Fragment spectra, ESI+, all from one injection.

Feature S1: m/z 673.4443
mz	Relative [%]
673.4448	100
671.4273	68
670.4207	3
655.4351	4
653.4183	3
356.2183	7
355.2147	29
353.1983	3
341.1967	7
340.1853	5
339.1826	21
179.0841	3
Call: No confident formula. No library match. Eluted at 466 s.

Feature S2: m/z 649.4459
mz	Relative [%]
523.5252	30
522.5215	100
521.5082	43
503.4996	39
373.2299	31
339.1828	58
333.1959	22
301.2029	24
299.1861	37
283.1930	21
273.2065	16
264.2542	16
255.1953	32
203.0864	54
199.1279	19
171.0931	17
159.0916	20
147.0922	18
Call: Fragments with one fitting formula: 159.0916 C10H11N2+. No confident formula. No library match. Eluted at 466 s.

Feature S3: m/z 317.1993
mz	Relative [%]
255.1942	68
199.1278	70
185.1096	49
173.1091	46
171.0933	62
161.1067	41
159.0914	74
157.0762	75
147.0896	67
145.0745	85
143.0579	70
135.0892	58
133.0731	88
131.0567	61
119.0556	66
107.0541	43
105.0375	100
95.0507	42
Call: Fragments with one fitting formula: 159.0914 C10H11N2+, 157.0762 C10H9N2+. No confident formula. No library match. Eluted at 466 s.

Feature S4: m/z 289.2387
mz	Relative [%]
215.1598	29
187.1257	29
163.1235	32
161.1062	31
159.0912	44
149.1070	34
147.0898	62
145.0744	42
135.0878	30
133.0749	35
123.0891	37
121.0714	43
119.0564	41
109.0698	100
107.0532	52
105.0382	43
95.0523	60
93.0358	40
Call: Fragments with one fitting formula: 163.1235 C10H15N2+, 159.0912 C10H11N2+, 149.1070 C9H13N2+. No confident formula. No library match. Eluted at 467 s.

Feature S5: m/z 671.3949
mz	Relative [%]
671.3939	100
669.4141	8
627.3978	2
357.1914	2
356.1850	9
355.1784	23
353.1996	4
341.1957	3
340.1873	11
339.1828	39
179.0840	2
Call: Tentative formulas, best first: C34H59N2O9S+, score 0.41. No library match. Eluted at 469 s.

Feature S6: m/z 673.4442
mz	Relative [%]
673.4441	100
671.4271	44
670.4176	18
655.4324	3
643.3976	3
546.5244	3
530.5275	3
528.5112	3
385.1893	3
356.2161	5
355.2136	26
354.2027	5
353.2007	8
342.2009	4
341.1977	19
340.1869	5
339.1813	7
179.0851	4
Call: Tentative formulas, best first: C38H61N2O8+, score 0.59. Top candidate: [M+H]+ of C38H60N2O8. Assuming C38H61N2O8+: assigned ions: 655.4324 C38H59N2O7+, 643.3976 C36H55N2O8+, 353.2007 C25H25N2+, 339.1813 C18H27O6+, 179.0851 C14H11+. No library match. Eluted at 474 s.

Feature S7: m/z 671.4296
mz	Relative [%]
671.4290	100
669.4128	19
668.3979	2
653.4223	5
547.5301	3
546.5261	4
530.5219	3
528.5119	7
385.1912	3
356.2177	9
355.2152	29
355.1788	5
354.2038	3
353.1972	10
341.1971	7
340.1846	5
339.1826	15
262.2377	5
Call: No confident formula. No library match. Eluted at 477 s.

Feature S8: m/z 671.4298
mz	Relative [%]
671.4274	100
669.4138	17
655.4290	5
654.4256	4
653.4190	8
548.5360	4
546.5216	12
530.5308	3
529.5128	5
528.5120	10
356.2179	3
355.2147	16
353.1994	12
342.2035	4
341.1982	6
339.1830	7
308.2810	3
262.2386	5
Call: Neutral losses: H2O to 653.4190. No confident formula. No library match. Eluted at 482 s.

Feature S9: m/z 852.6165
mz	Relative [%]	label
849.5835	4
669.6078	20
668.6103	50	C41H83NO3P+
667.6037	100	C45H79O3+
665.5844	7
428.3089	9
425.3013	7	C21H46O6P+
253.2698	4
184.0513	19
183.1861	7
99.0833	7
85.0654	8	C5H9O+
Call: Tentative composition C48H87NO9P+. Eluted at 488 s.

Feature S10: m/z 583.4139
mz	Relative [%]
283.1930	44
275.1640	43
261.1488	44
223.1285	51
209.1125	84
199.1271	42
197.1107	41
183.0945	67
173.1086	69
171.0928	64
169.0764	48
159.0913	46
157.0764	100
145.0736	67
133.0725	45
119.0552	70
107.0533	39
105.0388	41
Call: Fragments with one fitting formula: 169.0764 C11H9N2+, 159.0913 C10H11N2+, 157.0764 C10H9N2+. No confident formula. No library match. Eluted at 489 s.

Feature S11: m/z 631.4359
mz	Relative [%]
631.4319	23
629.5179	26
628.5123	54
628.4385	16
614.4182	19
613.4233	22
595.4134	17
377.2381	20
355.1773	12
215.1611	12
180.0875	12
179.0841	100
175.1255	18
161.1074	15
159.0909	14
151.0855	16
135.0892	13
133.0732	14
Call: Neutral losses: H2O to 613.4233, 2 H2O to 595.4134. Fragments with one fitting formula: 161.1074 C10H13N2+. No confident formula. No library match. Eluted at 491 s.

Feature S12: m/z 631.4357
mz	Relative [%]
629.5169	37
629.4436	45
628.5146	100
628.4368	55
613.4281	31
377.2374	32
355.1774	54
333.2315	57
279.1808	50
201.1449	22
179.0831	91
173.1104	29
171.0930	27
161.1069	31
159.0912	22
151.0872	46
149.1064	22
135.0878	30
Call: Fragments with one fitting formula: 161.1069 C10H13N2+, 159.0912 C10H11N2+. No confident formula. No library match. Eluted at 492 s.

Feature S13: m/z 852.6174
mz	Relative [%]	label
670.6074	4
669.6079	14
668.6059	54
667.6030	100	C45H79O3+
666.5908	5
665.5851	7
428.3094	9
425.2935	4
327.3154	5
184.0505	24
127.1194	4
113.1009	4
99.0834	8
85.0651	11	C5H9O+
Call: Tentative composition C48H87NO9P+. Eluted at 493 s.

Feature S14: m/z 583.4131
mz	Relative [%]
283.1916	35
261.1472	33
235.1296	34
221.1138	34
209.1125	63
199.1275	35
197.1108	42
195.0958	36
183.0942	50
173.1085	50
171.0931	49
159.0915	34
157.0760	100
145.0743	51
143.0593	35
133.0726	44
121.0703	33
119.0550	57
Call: Fragments with one fitting formula: 159.0915 C10H11N2+, 157.0760 C10H9N2+. No confident formula. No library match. Eluted at 493 s.

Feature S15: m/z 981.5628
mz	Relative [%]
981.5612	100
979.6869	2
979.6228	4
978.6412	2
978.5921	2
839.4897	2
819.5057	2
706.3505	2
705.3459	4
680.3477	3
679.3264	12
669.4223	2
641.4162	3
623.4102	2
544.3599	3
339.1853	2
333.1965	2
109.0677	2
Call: Neutral losses: C6H10O5 to 819.5057. No confident formula. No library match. Eluted at 494 s.

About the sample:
Organism: Sarcophyton glaucum
Mass spectrometer: maXis
Sample: method: C18 reverse phase, ESI positive, maXis; extract: dichloromethane-methanol (1:1); latitude and longitude as deposited: 7.18 N, 134.36 E; strain: S. glaucum clade F; setting: Wonder Channel; material: soft coral crude extract
Project: Sarcophyton coral samples from Palau
Tags: Sarcophyton, cembrane, cembranoid, terpene, diterpene, Palau
MassIVE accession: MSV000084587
